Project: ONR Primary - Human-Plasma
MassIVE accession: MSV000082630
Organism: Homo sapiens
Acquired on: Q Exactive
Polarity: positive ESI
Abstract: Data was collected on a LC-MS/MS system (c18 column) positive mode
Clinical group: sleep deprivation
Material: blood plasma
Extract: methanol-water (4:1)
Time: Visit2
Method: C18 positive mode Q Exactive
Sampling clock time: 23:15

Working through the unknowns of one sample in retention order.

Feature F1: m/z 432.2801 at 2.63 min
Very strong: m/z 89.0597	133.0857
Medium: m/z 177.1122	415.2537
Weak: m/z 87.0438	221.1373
[M+NH4]+ of C18H38O10, probably Nonaethylene glycol, OCCOCCOCCOCCOCCOCCOCCOCCOCCO. Class: Organooxygen compounds.
Peak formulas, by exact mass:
  415.2537 C18H39O10+ (loss of NH3)
  177.1122 C8H17O4+
  133.0857 C6H13O3+
  89.0597 C4H9O2+
Candidates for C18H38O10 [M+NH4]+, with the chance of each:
  88% Nonaethylene glycol, OCCOCCOCCOCCOCCOCCOCCOCCOCCO
  12% none of these

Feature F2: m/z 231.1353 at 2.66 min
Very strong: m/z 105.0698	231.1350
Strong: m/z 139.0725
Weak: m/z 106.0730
Tentatively 2-N-[(2-methylphenyl)methyl]-1,3,5-triazine-2,4,6-triamine, Cc1ccccc1CNc1nc(N)nc(N)n1 (C11H14N6, [M+H]+). Class: Benzene and substituted derivatives.
Candidates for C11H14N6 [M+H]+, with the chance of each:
  51% 2-N-[(2-methylphenyl)methyl]-1,3,5-triazine-2,4,6-triamine, Cc1ccccc1CNc1nc(N)nc(N)n1
  4% 2-N-[(4-methylphenyl)methyl]-1,3,5-triazine-2,4,6-triamine, Cc1ccc(CNc2nc(N)nc(N)n2)cc1
  45% none of these

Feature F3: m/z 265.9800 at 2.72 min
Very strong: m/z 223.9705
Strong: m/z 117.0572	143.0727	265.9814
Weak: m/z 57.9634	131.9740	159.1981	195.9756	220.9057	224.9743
Likely formula C11H8BrNO2 ([M+H]+, ion C11H9BrNO2+).
Peak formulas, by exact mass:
  265.9814 C11H9BrNO2+ precursor
  223.9705 C9H7BrNO+ (loss of C2H2O)
  143.0727 C10H9N+•
  117.0572 C8H7N+•

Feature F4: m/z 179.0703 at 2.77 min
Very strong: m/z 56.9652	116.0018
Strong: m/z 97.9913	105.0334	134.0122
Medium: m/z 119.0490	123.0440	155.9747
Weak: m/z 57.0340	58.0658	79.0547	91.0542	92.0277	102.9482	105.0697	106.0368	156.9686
Ion formula probably C10H11O3+. The call may need more than this one scan. Some main peaks are unassigned, so the spectrum may be mixed.

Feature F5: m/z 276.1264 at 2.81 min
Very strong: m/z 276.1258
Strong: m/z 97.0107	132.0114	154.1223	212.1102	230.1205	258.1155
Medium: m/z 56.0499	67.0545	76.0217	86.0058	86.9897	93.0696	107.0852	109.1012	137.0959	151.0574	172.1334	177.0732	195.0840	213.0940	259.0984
Tentatively 2-(7-carboxyheptyl)-1,3-thiazolidine-4-carboxylic acid, O=C(O)CCCCCCCC1NC(C(=O)O)CS1 (C12H21NO4S, [M+H]+). Class: Carboxylic acids and derivatives.
Peak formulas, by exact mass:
  276.1258 C12H22NO4S+ precursor
  259.0984 C12H19O4S+ (loss of NH3)
  258.1155 C12H20NO3S+ (loss of H2O)
  230.1205 C11H20NO2S+ (loss of CH2O2)
  213.0940 C11H17O2S+ (loss of CH5NO2)
  212.1102 C11H18NOS+ (loss of CH2O2 + H2O)
  195.0840 C11H15OS+ (loss of CH7NO3)
  177.0732 C11H13S+ (loss of CH9NO4)
  172.1334 C9H18NO2+
  154.1223 C9H16NO+
  151.0574 C9H11S+
  137.0959 C9H13O+
  132.0114 C4H6NO2S+
  109.1012 C8H13+
  107.0852 C8H11+
  97.0107 C5H5S+
  93.0696 C7H9+
  86.9897 C3H3OS+
  86.0058 C3H4NS+
  76.0217 C2H6NS+
  67.0545 C5H7+
  56.0499 C3H6N+
Candidates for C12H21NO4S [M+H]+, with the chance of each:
  68% 2-(7-carboxyheptyl)-1,3-thiazolidine-4-carboxylic acid, O=C(O)CCCCCCCC1NC(C(=O)O)CS1
  32% none of these

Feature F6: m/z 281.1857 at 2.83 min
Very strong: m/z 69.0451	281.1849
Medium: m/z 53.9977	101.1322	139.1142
Likely formula C15H24N2O3 ([M+H]+, ion C15H25N2O3+).
Peak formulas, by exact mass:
  281.1849 C15H25N2O3+ precursor
  101.1322 C7H17+
  69.0451 C3H5N2+
  53.9977 C2NO+

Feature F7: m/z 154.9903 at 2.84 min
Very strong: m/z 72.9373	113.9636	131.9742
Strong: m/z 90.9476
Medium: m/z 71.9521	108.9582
Reads as inorganic or metal-containing ion.

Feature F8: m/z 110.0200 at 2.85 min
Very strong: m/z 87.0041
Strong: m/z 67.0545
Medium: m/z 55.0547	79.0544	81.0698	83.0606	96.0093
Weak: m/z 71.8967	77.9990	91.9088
No formula scored well. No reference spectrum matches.

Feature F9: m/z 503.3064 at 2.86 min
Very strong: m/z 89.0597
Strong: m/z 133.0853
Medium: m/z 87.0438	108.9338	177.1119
[M+H]+ of C22H46O12, probably undecaethylene glycol, OCCOCCOCCOCCOCCOCCOCCOCCOCCOCCOCCO. Class: Organooxygen compounds.
Peak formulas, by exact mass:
  177.1119 C8H17O4+
  133.0853 C6H13O3+
  89.0597 C4H9O2+
  87.0438 C4H7O2+
Candidates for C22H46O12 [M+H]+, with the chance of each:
  86% undecaethylene glycol, OCCOCCOCCOCCOCCOCCOCCOCCOCCOCCOCCO
  14% none of these

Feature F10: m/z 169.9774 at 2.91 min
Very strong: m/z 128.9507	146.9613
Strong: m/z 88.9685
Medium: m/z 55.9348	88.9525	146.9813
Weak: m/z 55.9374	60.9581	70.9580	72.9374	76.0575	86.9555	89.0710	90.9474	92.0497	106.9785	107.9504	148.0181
Reads as inorganic or metal-containing ion.

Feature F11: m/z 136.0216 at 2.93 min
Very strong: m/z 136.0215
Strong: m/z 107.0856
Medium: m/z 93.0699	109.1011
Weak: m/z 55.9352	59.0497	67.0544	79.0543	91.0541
No formula scored well. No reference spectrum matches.

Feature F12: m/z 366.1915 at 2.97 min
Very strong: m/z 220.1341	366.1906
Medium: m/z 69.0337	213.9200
Ion formula probably C19H28NO6+. This scan alone may not settle the call.
Peak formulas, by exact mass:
  366.1906 C19H28NO6+ precursor
  220.1341 C13H18NO2+
  69.0337 C4H5O+

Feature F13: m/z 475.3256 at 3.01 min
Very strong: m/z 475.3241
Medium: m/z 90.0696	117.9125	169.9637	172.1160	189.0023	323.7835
The ion is C24H44N4NaO4+. This ion alone may not settle the call.

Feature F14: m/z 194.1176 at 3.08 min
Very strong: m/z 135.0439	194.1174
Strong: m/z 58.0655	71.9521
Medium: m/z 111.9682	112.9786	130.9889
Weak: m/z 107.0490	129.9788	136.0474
Likely formula C11H16NO2 ([M]+, ion C11H16NO2+).
Peak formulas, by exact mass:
  194.1174 C11H16NO2+ precursor
  135.0439 C8H7O2+ (loss of C3H9N)
  107.0490 C7H7O+ (loss of C4H9NO)
  58.0655 C3H8N+
Candidates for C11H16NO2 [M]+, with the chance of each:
  48% (4-carboxyphenyl)methyl-trimethylazanium, C[N+](C)(C)Cc1ccc(C(=O)O)cc1
  3% (3-carboxyphenyl)methyl-trimethylazanium, C[N+](C)(C)Cc1cccc(C(=O)O)c1
  49% none of these

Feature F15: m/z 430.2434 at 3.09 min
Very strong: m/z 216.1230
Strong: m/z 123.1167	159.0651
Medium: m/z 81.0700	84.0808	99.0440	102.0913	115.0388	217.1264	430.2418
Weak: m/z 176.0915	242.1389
[M+H]+ of C21H35NO8, probably COC(=O)CCC(=O)OCCN1C(C)(C)CC(OC(=O)CCC(=O)OC)CC1(C)C. Class: Carboxylic acids and derivatives.
Peak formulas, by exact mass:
  430.2418 C21H36NO8+ precursor
  216.1230 C10H18NO4+
  176.0915 C7H14NO4+
  159.0651 C7H11O4+
  123.1167 C9H15+
  115.0388 C5H7O3+
  102.0913 C5H12NO+
  99.0440 C5H7O2+
  84.0808 C5H10N+ tetrahydropyridinium (piperidine type)
  81.0700 C6H9+
Candidates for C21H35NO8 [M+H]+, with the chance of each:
  78% COC(=O)CCC(=O)OCCN1C(C)(C)CC(OC(=O)CCC(=O)OC)CC1(C)C
  22% none of these
